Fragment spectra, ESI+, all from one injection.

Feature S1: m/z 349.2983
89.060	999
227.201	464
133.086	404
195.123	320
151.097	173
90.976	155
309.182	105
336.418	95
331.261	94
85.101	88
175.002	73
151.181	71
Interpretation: No confident formula. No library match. tR 10.7 min.

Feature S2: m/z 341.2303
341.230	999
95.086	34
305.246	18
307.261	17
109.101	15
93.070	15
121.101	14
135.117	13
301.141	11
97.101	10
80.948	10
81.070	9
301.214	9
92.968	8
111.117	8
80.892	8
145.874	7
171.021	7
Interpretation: Ion formula probably C17H34NaO5+. tR 10.7 min.
Annotated peaks: 341.230 precursor | 135.117 C10H15+ | 121.101 C9H13+ | 111.117 C8H15+ | 109.101 C8H13+ | 97.101 C7H13+ | 95.086 C7H11+ | 93.070 C7H9+ | 81.070 C6H9+

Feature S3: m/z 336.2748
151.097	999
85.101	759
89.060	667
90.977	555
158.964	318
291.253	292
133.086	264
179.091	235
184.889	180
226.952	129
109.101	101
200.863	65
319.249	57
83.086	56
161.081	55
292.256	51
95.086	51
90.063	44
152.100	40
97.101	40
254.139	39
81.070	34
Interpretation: Likely formula C17H34O5 ([M+NH4]+, ion C17H38NO5+). tR 10.7 min.
Annotated peaks: 319.249 C17H35O5+ (NH3 lost) | 291.253 C16H35O4+ (CH3NO lost) | 179.091 C7H15O5+ (C10H23N lost) | 161.081 C7H13O4+ (C10H25NO lost) | 151.097 C6H15O4+ (C11H23NO lost) | 109.101 C8H13+ | 95.086 C7H11+ | 85.101 C6H13+ | 83.086 C6H11+
Candidates for C17H34O5 [M+NH4]+, with the chance of each: CCCCCCCCCCOCCOCCOCCOC=O (in silico) 16% | none of these 84%

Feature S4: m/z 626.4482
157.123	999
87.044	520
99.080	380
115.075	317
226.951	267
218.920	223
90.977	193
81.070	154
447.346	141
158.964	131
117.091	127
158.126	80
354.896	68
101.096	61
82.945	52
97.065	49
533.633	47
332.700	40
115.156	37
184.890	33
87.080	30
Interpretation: Likely formula C31H60O11 ([M+NH4]+, ion C31H64NO11+). tR 10.7 min.
Annotated peaks: 447.346 C28H47O4+ (C3H17NO7 lost) | 157.123 C9H17O2+ | 117.091 C6H13O2+ | 115.075 C6H11O2+ | 101.096 C6H13O+ | 99.080 C6H11O+ | 97.065 C6H9O+ | 87.044 C4H7O2+ | 81.070 C6H9+

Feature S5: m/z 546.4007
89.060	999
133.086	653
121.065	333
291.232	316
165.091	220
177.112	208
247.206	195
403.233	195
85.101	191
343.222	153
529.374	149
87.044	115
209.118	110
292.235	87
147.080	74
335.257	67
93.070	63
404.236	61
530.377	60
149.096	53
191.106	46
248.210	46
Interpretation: [M+NH4]+ of C29H52O8; a weak lead is CCCCCCCCCc1ccc(OCCOCCOCCOCCOCCOCCOCCO)cc1 or something close to it. Likely class: Benzene and substituted derivatives. tR 10.7 min.
Annotated peaks: 529.374 C29H53O8+ (NH3 lost) | 403.233 C20H35O8+ (C9H21N lost) | 291.232 C19H31O2+ | 247.206 C17H27O+ | 209.118 C12H17O3+ | 191.106 C12H15O2+ | 165.091 C10H13O2+ | 149.096 C10H13O+ | 147.080 C10H11O+ | 121.065 C8H9O+ | 93.070 C7H9+ | 87.044 C4H7O2+ | 85.101 C6H13+
Candidates for C29H52O8 [M+NH4]+, with the chance of each: CCCCCCCCCc1ccc(OCCOCCOCCOCCOCCOCCOCCO)cc1 22% | CCCCCCC(C)(C)c1ccc(OCCOCCOCCOCCOCCOCCOCCO)cc1 18% | none of these 60%

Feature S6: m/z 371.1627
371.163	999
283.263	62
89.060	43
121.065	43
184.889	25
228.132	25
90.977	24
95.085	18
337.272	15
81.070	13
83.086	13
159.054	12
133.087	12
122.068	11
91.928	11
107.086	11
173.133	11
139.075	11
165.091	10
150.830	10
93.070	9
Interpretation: No confident formula. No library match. tR 10.7 min.

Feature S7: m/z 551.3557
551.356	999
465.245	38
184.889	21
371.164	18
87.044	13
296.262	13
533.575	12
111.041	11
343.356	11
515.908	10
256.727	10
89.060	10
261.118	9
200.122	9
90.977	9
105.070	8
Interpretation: Composition C29H52NaO8+; not identified further. A better scan would help confirm this. tR 10.7 min.

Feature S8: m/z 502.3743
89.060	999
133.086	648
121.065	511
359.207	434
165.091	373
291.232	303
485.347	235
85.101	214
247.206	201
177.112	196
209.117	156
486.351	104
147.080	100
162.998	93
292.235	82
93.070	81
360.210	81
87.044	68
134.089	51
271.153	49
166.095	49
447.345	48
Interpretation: [M+NH4]+ of C27H48O7; a weak lead is CCCCCCCCCc1ccc(OCCOCCOCCOCCOCCOCCO)cc1 or something close to it. Likely class: Benzene and substituted derivatives. tR 10.7 min.
Annotated peaks: 485.347 C27H49O7+ (NH3 lost) | 359.207 C18H31O7+ (C9H21N lost) | 271.153 C14H23O5+ | 247.206 C17H27O+ | 209.117 C12H17O3+ | 165.091 C10H13O2+ | 147.080 C10H11O+ | 121.065 C8H9O+ | 93.070 C7H9+ | 87.044 C4H7O2+ | 85.101 C6H13+
Candidates for C27H48O7 [M+NH4]+, with the chance of each: CCCCCCC(C)(C)c1ccc(OCCOCCOCCOCCOCCOCCO)cc1 21% | CCCCCCCCCc1ccc(OCCOCCOCCOCCOCCOCCO)cc1 14% | none of these 65%

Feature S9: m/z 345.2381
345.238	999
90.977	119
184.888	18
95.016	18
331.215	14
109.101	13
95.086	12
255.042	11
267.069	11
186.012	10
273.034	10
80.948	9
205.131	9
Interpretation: No confident formula. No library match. tR 10.7 min.

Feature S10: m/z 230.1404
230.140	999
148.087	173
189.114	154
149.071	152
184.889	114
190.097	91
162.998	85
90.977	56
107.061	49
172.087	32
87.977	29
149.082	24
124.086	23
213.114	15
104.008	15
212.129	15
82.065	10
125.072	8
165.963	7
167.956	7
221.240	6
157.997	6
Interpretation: Ion formula probably C12H16N5+. tR 10.7 min.

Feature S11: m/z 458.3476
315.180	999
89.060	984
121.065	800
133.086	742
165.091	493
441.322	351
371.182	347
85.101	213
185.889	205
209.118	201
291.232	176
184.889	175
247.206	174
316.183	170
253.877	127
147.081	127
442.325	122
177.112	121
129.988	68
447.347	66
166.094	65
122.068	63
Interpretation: [M+NH4]+ of C25H44O6; a weak lead is CCCCCCCCCc1ccc(OCCOCCOCCOCCOCCO)cc1 or something close to it. Likely class: Benzene and substituted derivatives. tR 10.7 min.
Annotated peaks: 441.322 C25H45O6+ (NH3 lost) | 315.180 C16H27O6+ (C9H21N lost) | 247.206 C17H27O+ | 209.118 C12H17O3+ | 165.091 C10H13O2+ | 147.081 C10H11O+ | 121.065 C8H9O+ | 85.101 C6H13+
Candidates for C25H44O6 [M+NH4]+, with the chance of each: CCCCCCC(C)(C)c1ccc(OCCOCCOCCOCCOCCO)cc1 28% | CCCCCCCCCc1ccc(OCCOCCOCCOCCOCCO)cc1 14% | none of these 58%

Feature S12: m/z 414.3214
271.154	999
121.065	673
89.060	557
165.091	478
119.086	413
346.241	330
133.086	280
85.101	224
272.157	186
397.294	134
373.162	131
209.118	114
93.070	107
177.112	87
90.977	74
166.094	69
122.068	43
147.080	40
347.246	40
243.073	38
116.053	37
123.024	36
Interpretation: [M+NH4]+ of C23H40O5; a weak lead is nonoxynol 4, CCCCCCCCCc1ccc(OCCOCCOCCOCCO)cc1 or something close to it. tR 10.7 min.
Annotated peaks: 397.294 C23H41O5+ (NH3 lost) | 271.154 C14H23O5+ (C9H21N lost) | 209.118 C12H17O3+ | 165.091 C10H13O2+ | 121.065 C8H9O+ | 119.086 C9H11+ | 93.070 C7H9+ | 85.101 C6H13+
Candidates for C23H40O5 [M+NH4]+, with the chance of each: CCCCCCC(C)(C)c1ccc(OCCOCCOCCOCCO)cc1 30% | nonoxynol 4, CCCCCCCCCc1ccc(OCCOCCOCCOCCO)cc1 19% | none of these 51%

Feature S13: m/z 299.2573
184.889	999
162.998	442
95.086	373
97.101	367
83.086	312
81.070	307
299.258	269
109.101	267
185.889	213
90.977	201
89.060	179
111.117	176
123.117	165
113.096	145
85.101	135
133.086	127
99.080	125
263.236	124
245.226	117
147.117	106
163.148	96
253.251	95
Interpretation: Likely formula C18H34O3 ([M+H]+, ion C18H35O3+). A better scan would help confirm this. tR 10.7 min.
Annotated peaks: 299.258 precursor | 263.236 C18H31O+ (2 H2O lost) | 253.251 C17H33O+ (CH2O2 lost) | 245.226 C18H29+ (3 H2O lost) | 163.148 C12H19+ (C6H16O3 lost) | 147.117 C11H15+ (C7H20O3 lost) | 123.117 C9H15+ (C9H20O3 lost) | 113.096 C7H13O+ (C11H22O2 lost) | 111.117 C8H15+ (C10H20O3 lost) | 109.101 C8H13+ (C10H22O3 lost) | 99.080 C6H11O+ | 97.101 C7H13+ | 95.086 C7H11+ | 85.101 C6H13+ | 83.086 C6H11+ | 81.070 C6H9+
Candidates for C18H34O3 [M+H]+, with the chance of each: FA 18:1+1O, CCCCCCCCC1OC1CCCCCCCC(=O)O 28% | 10-Oxooctadecanoic acid, CCCCCCCCC(=O)CCCCCCCCC(=O)O 4% | 12-Oxooctadecanoic acid, CCCCCCC(=O)CCCCCCCCCCC(=O)O 3% | none of these 65%

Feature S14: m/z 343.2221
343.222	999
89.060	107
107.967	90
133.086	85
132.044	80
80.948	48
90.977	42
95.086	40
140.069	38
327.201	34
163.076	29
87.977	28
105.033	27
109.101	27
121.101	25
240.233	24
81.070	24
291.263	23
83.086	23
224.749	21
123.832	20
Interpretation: Ion formula probably C17H31N2O5+. tR 10.7 min.
Annotated peaks: 343.222 precursor | 240.233 C15H30NO+ (C2HNO4 lost) | 163.076 C10H11O2+ (C7H20N2O3 lost) | 132.044 C8H6NO+ | 121.101 C9H13+ | 109.101 C8H13+ | 105.033 C7H5O+ | 95.086 C7H11+ | 83.086 C6H11+ | 81.070 C6H9+

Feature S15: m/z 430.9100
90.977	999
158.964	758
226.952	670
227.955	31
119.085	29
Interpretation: Likely inorganic or metal-containing ion. tR 10.8 min.

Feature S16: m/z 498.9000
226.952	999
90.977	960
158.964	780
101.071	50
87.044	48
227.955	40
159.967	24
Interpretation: Reads as salt cluster ion (C7H3O10F6Na6+). tR 10.8 min.

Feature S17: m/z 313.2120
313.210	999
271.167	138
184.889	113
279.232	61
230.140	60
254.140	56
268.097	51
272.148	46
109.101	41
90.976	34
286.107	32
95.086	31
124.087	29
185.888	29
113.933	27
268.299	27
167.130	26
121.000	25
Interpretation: Neutral losses: C3H6 to 271.167, C3H9N to 254.140. No confident formula. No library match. tR 10.8 min.

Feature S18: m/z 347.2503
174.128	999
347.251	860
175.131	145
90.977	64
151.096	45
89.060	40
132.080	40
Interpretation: Ion formula probably C24H31N2+. This spectrum alone may not be enough to confirm it. tR 10.8 min.
Annotated peaks: 347.251 precursor | 174.128 C12H16N+ (C12H15N lost)

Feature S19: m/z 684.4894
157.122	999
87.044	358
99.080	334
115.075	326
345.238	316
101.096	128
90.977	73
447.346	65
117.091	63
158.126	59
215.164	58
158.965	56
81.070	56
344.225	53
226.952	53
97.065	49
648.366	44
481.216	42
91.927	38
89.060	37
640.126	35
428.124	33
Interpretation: No confident formula. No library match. tR 10.8 min.

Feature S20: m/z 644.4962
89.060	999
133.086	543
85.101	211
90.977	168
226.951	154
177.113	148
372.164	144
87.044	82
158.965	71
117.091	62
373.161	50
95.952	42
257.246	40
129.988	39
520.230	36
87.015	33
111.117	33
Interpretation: [M+NH4]+ of C32H66O11; a weak lead is CCCCCCCCCCCCOCCOCCOCCOCCOCCOCCOCCOCCOCCOCCO or something close to it. Likely class: Organooxygen compounds. tR 10.8 min.
Annotated peaks: 257.246 C16H33O2+ | 177.113 C8H17O4+ | 133.086 C6H13O3+ | 117.091 C6H13O2+ | 89.060 C4H9O2+ | 87.044 C4H7O2+ | 85.101 C6H13+
Candidates for C32H66O11 [M+NH4]+, with the chance of each: CCCCCCCCCCCCOCCOCCOCCOCCOCCOCCOCCOCCOCCOCCO 64% | none of these 36%

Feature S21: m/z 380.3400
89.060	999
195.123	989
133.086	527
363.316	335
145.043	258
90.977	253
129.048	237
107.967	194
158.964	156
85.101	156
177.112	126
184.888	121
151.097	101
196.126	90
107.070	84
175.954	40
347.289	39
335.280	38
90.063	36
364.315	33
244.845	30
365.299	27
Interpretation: [M+NH4]+ of C20H42O5; probably 3,6,9,12-Tetraoxatetracosan-1-ol, CCCCCCCCCCCCOCCOCCOCCOCCO or a near isomer. Likely class: Organooxygen compounds. tR 10.8 min.
Annotated peaks: 195.123 C8H19O5+ (C12H27N lost) | 151.097 C6H15O4+ | 107.070 C4H11O3+ | 85.101 C6H13+
Candidates for C20H42O5 [M+NH4]+, with the chance of each: 3,6,9,12-Tetraoxatetracosan-1-ol, CCCCCCCCCCCCOCCOCCOCCOCCO 80% | none of these 20%

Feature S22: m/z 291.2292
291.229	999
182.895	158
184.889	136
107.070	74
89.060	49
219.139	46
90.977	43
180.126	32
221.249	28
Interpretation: Composition C17H32NaO2+; not identified further. Another ion of the same compound would help confirm this. tR 10.8 min.

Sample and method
Mass spectrometer: Q Exactive
Run details: run type: blank; method: positive mode
Project: Marine DOM Hawaii K-Bay Survey
MassIVE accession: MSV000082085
